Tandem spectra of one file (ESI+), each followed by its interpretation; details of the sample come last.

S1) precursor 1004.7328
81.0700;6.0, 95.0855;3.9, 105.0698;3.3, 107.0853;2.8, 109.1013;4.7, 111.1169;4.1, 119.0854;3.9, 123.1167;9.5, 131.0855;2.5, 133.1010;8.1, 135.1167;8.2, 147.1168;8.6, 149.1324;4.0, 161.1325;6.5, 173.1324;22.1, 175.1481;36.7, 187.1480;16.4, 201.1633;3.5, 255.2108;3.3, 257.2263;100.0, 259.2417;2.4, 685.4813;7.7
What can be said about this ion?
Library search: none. Formula: undetermined. By mass alone: 173.1324 C13H17+, 161.1325 C12H17+, 147.1168 C11H15+, 135.1167 C10H15+, 133.1010 C10H13+, 123.1167 C9H15+, 81.0700 C6H9+. Observed at 770 s.

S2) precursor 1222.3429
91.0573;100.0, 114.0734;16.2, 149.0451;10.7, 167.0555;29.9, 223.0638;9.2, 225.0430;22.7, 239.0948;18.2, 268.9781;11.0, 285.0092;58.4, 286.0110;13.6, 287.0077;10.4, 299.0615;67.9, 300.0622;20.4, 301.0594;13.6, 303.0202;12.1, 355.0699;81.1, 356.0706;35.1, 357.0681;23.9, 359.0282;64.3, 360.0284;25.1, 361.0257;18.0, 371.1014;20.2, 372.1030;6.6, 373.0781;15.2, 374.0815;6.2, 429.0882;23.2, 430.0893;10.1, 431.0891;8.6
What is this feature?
Likely siloxane background ion. Observed at 754 s.

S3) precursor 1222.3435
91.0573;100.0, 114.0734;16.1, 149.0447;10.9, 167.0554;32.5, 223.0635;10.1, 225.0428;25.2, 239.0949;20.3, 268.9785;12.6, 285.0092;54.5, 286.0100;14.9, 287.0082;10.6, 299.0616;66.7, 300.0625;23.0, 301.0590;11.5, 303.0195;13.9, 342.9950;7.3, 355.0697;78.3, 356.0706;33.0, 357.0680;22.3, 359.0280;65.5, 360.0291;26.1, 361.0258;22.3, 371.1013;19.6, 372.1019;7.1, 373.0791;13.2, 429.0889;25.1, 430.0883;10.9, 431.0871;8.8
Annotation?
Likely siloxane background ion. Observed at 760 s.

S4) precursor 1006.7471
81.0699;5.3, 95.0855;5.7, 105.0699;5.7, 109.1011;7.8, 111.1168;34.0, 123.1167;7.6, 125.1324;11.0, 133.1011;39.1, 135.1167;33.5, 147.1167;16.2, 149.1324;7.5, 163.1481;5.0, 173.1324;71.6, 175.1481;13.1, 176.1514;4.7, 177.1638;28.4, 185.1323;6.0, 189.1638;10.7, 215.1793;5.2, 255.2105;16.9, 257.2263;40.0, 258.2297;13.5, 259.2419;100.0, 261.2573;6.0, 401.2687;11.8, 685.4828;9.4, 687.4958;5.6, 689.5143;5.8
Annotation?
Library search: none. Formula: undetermined. By mass alone: 173.1324 C13H17+, 163.1481 C12H19+, 149.1324 C11H17+, 147.1167 C11H15+, 135.1167 C10H15+, 133.1011 C10H13+, 125.1324 C9H17+, 123.1167 C9H15+, 111.1168 C8H15+, 109.1011 C8H13+, 105.0699 C8H9+, 95.0855 C7H11+, 81.0699 C6H9+. Observed at 767 s.

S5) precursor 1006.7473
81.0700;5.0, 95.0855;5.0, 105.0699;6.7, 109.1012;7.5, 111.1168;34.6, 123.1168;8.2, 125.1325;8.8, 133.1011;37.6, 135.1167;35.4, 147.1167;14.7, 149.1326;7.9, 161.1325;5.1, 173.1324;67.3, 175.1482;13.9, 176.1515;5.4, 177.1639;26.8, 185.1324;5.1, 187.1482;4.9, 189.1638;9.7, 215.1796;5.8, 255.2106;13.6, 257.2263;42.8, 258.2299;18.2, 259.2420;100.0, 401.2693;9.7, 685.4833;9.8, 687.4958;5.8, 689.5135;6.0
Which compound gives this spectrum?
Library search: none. Formula: undetermined. By mass alone: 173.1324 C13H17+, 161.1325 C12H17+, 149.1326 C11H17+, 147.1167 C11H15+, 135.1167 C10H15+, 133.1011 C10H13+, 125.1325 C9H17+, 123.1168 C9H15+, 111.1168 C8H15+, 109.1012 C8H13+, 105.0699 C8H9+, 95.0855 C7H11+. Observed at 762 s.

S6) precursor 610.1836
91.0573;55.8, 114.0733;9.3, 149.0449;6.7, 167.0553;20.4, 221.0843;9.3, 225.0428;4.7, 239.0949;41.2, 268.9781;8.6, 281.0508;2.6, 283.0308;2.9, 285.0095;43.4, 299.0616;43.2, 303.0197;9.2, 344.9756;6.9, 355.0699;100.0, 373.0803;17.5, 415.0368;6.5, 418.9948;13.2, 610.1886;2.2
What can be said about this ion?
Likely siloxane background ion. Observed at 759 s.

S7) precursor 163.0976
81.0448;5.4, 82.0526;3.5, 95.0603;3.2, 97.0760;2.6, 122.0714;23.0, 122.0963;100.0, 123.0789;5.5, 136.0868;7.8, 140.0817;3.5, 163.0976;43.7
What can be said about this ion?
Ion formula probably C8H11N4+. Much of the strong signal is not assigned to this ion. Observed at 768 s.

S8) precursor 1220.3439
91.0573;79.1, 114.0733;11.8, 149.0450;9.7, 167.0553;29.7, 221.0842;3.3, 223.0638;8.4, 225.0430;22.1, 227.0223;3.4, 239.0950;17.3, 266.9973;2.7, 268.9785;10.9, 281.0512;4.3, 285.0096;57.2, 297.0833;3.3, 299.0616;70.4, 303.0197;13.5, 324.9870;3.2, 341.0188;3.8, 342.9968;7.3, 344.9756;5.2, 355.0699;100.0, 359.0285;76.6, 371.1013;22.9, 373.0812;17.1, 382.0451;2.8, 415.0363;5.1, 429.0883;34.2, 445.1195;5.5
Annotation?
Likely siloxane background ion. Observed at 755 s.

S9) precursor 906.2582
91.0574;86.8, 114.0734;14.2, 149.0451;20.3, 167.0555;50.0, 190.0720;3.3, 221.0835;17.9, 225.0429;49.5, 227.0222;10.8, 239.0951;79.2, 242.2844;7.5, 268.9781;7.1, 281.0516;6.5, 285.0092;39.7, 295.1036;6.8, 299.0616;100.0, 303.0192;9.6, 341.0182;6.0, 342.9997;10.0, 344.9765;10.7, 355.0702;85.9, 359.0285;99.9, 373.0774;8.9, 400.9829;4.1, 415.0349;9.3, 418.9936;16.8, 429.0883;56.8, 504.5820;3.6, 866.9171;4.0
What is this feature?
Likely siloxane background ion. Observed at 760 s.

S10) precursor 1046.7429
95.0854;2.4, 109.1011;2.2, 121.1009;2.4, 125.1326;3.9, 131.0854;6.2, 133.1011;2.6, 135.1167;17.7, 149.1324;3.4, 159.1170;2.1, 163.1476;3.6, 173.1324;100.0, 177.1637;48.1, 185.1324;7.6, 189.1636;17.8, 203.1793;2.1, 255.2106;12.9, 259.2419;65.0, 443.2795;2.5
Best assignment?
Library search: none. Formula: undetermined. By mass alone: 173.1324 C13H17+, 135.1167 C10H15+, 131.0854 C10H11+. Observed at 754 s.

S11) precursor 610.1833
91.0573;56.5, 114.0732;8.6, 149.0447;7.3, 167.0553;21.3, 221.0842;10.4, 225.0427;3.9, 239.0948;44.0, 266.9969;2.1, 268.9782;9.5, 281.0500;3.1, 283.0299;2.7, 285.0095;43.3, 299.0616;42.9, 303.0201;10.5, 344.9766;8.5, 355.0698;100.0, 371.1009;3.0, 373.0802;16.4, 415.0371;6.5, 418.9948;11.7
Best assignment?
Likely siloxane background ion. Observed at 765 s.

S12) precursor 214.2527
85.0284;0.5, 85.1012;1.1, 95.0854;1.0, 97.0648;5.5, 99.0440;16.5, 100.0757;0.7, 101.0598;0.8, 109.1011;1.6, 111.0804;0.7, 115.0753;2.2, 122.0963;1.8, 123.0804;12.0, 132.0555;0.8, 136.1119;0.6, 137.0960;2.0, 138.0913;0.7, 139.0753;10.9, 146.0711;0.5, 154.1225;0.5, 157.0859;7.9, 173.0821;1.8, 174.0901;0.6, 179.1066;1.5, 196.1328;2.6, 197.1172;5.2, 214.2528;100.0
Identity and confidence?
Ion formula probably C14H32N+. The call may need more than this one scan. Observed at 759 s.

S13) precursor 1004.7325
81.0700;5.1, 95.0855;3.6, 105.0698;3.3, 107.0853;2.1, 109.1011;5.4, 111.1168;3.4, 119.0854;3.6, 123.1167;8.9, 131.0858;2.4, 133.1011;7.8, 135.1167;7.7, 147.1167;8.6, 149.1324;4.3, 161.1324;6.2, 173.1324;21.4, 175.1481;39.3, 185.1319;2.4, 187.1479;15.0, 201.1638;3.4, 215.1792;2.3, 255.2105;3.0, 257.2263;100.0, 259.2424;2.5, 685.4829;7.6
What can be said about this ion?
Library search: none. Formula: undetermined. By mass alone: 173.1324 C13H17+, 161.1324 C12H17+, 147.1167 C11H15+, 135.1167 C10H15+, 133.1011 C10H13+, 123.1167 C9H15+, 109.1011 C8H13+, 81.0700 C6H9+. Observed at 758 s.

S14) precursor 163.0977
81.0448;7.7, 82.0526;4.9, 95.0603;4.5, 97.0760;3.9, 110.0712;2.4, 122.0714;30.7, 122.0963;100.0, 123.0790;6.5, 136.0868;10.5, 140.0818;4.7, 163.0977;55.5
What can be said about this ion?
Ion formula probably C8H11N4+. Much of the strong signal is not assigned to this ion. Observed at 755 s.

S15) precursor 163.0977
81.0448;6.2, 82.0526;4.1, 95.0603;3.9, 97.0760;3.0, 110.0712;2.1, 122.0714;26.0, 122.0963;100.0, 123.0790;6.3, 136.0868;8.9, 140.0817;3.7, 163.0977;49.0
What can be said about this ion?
Ion formula probably C8H11N4+. Much of the strong signal is not assigned to this ion. Observed at 762 s.

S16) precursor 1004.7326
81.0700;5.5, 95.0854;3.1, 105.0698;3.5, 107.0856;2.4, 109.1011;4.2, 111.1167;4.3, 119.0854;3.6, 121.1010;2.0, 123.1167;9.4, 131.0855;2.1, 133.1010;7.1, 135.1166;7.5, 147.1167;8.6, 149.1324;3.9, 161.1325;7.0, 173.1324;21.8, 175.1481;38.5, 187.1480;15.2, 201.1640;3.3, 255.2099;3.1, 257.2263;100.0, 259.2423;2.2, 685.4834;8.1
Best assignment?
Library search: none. Formula: undetermined. By mass alone: 173.1324 C13H17+, 161.1325 C12H17+, 147.1167 C11H15+, 135.1166 C10H15+, 133.1010 C10H13+, 123.1167 C9H15+, 81.0700 C6H9+. Observed at 764 s.

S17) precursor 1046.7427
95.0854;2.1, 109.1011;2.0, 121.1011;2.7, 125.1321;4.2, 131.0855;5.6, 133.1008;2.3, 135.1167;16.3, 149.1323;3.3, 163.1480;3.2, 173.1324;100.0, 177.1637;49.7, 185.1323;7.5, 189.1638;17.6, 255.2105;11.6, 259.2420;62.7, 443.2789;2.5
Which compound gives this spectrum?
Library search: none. Formula: undetermined. By mass alone: 173.1324 C13H17+, 135.1167 C10H15+, 131.0855 C10H11+. Observed at 761 s.

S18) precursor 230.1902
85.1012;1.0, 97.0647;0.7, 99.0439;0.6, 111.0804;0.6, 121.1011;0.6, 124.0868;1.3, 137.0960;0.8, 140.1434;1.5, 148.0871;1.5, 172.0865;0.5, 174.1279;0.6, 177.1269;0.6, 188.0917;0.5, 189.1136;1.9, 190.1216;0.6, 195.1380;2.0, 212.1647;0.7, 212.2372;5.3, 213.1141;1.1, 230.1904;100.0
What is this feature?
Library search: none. Formula: undetermined. Precursor loses C4H8 to 174.1279. By mass alone: 174.1279 C12H16N+, 121.1011 C9H13+, 85.1012 C6H13+. Observed at 764 s.

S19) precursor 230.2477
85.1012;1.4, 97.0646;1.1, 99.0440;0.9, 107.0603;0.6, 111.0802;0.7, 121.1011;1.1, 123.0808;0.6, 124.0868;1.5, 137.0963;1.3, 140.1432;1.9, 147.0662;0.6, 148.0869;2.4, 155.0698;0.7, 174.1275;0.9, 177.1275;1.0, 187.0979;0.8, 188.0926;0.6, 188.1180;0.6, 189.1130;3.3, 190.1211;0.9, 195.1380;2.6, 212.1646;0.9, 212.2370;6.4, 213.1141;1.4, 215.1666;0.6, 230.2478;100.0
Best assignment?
C14H32NO+; most likely C14H31NO as [M+H]+. No structure assigned. Observed at 760 s.

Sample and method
Source given for the study: environmental samples
Acquired on: Q Exactive
Sample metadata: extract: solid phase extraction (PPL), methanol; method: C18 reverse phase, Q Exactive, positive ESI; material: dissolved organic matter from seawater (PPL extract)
Title: Lab ETNP 2017 and 2018
